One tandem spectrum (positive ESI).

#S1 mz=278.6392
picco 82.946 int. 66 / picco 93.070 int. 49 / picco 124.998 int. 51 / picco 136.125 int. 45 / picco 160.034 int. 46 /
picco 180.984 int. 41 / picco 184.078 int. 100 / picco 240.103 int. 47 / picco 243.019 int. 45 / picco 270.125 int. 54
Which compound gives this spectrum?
Unassigned. Elutes at 6.6 min.

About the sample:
Source: Homo sapiens
MS platform: maXis 4G
Preparation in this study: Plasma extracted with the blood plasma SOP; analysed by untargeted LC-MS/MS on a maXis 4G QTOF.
Sample metadata: clinical group: liver cirrhosis; material: blood plasma
Title: Nobel twin study blood plasma
Accession: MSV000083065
